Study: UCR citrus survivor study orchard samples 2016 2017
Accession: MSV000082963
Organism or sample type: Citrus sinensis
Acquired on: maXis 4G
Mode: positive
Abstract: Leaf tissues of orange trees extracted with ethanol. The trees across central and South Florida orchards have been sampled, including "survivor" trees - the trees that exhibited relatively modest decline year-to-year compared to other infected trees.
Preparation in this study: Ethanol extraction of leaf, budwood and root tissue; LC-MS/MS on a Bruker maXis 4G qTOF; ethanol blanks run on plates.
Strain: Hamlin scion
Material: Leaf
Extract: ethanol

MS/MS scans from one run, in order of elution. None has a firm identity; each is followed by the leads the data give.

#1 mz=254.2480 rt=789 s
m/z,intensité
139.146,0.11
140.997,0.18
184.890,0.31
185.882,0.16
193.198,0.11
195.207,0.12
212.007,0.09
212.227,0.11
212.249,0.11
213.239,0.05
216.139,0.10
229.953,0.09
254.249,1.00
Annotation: Best ion formula, uncertain: C16H32NO+. A better scan would help confirm this.

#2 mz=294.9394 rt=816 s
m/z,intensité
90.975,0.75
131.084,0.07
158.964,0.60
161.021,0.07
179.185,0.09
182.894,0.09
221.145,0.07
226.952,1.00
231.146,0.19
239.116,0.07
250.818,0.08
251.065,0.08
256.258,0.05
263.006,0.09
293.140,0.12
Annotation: Probably not a sample metabolite as such: salt cluster ion, C4O4F6Na3+.

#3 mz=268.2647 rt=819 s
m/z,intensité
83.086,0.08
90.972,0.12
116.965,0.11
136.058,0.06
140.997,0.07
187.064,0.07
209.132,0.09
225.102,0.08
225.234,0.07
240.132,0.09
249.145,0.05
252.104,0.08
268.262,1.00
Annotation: Best ion formula, uncertain: C17H34NO+. A better scan would help confirm this.

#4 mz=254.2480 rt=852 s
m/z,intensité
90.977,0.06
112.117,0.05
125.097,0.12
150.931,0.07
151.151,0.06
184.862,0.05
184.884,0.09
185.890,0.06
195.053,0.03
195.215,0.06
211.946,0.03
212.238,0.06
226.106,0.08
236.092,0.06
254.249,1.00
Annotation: Best ion formula, uncertain: C16H32NO+. A better scan would help confirm this.

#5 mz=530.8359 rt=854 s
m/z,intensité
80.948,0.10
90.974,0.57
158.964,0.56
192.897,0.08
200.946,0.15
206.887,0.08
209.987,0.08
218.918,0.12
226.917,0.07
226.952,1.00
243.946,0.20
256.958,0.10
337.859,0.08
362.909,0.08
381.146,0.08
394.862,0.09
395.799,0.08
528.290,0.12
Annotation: Likely inorganic or metal-containing ion.

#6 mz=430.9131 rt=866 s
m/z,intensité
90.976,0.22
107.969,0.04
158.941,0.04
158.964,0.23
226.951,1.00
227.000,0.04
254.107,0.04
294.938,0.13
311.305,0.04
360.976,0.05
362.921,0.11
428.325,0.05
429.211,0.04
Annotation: Likely inorganic or metal-containing ion.

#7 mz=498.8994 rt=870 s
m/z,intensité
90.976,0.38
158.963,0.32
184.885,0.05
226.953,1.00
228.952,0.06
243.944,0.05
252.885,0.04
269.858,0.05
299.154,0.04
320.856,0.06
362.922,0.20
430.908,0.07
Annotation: Likely inorganic or metal-containing ion.

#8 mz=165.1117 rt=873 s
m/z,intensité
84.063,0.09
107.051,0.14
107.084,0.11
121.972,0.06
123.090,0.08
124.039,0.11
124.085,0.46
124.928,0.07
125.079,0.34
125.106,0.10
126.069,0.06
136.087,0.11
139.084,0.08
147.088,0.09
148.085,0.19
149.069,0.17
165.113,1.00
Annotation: Precursor loses NH3 to 148.085.

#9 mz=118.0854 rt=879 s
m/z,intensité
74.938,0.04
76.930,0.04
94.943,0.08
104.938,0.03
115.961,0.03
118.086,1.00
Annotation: Best ion formula, uncertain: C5H12NO2+.

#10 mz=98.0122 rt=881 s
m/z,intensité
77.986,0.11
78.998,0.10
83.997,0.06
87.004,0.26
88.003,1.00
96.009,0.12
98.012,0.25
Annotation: Best ion formula, uncertain: C2H3F2O2+. The selected precursor is its M+1 isotope peak.

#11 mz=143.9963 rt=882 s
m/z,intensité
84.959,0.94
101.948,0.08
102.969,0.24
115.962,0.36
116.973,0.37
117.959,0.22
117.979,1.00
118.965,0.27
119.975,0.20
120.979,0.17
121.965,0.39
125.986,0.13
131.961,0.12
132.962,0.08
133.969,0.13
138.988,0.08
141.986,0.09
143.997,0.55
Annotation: Likely inorganic or metal-containing ion.

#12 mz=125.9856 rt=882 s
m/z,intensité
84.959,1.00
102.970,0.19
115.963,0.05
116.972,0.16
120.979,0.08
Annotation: Likely inorganic or metal-containing ion.

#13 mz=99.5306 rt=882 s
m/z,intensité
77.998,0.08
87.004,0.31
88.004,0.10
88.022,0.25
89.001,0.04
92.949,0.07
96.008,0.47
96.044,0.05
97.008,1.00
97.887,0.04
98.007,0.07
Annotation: Unassigned.

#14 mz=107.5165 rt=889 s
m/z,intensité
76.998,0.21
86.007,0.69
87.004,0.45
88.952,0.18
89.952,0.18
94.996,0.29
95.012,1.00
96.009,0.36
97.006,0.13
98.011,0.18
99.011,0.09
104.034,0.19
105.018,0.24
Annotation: Unknown.

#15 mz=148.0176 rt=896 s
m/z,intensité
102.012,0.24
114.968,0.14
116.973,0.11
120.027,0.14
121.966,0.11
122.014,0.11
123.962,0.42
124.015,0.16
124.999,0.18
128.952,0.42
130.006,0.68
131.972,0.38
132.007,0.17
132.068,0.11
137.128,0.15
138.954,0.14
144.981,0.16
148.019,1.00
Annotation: Likely inorganic or metal-containing ion. A better scan would help confirm this.

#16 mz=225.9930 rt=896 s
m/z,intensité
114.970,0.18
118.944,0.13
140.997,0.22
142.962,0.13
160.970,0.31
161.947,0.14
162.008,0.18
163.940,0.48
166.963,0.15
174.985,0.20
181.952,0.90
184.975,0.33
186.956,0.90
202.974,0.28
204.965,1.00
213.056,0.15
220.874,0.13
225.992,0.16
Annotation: Likely inorganic or metal-containing ion.

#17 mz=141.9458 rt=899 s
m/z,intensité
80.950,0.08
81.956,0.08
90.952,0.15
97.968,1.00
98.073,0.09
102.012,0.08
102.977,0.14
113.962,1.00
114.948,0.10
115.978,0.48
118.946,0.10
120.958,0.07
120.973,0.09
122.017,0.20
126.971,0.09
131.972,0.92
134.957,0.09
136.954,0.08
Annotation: Likely inorganic or metal-containing ion.

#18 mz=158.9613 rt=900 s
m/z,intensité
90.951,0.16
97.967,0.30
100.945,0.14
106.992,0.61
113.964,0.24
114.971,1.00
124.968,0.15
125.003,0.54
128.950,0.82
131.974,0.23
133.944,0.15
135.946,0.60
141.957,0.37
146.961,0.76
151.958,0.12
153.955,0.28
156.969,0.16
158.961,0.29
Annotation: Likely inorganic or metal-containing ion.

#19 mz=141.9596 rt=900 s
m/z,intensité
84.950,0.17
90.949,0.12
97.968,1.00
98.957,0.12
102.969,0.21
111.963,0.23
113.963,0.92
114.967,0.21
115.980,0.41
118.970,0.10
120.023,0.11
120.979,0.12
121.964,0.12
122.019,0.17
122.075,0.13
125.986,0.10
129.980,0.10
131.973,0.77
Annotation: Likely inorganic or metal-containing ion.

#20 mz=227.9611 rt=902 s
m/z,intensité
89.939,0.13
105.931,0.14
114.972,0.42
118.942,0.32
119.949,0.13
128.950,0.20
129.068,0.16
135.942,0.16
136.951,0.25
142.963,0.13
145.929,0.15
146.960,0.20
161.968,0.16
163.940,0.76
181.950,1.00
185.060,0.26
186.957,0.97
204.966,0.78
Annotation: Likely inorganic or metal-containing ion.
